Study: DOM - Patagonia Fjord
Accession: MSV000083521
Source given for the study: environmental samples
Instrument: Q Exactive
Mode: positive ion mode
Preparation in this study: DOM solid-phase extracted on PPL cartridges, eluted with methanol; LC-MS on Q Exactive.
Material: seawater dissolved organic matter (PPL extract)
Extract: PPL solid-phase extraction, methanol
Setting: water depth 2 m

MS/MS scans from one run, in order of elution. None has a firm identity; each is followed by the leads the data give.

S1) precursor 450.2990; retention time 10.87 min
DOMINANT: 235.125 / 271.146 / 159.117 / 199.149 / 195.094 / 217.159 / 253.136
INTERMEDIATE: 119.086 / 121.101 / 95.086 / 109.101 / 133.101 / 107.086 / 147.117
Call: Fragments with one fitting formula: 159.117 C12H15+, 147.117 C11H15+, 133.101 C10H13+, 119.086 C9H11+, 109.101 C8H13+, 107.086 C8H11+, 95.086 C7H11+. Ranked ion formulas (unconfirmed): C22H45NO6P+ (score 0.08, explains 85%).

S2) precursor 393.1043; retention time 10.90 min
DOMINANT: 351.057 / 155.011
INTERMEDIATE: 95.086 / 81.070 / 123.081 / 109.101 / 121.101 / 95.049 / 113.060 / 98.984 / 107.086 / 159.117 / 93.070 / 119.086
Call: Neutral losses: C3H6 to 351.057. Fragments with one fitting formula: 159.117 C12H15+, 119.086 C9H11+, 113.060 C6H9O2+, 109.101 C8H13+, 107.086 C8H11+, 95.086 C7H11+, 95.049 C6H7O+, 93.070 C7H9+, 81.070 C6H9+.

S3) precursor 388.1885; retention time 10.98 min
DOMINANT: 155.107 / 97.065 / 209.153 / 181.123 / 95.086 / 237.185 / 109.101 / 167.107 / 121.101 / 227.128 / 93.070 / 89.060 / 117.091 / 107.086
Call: Fragments with one fitting formula: 167.107 C10H15O2+, 155.107 C9H15O2+, 117.091 C6H13O2+, 109.101 C8H13+, 107.086 C8H11+, 97.065 C6H9O+, 95.086 C7H11+, 93.070 C7H9+, 89.060 C4H9O2+. Possible markers: 89.060 (polyethylene glycol unit). Ranked ion formulas (unconfirmed): C18H31NO6P+ (score 0.21, explains 100%).
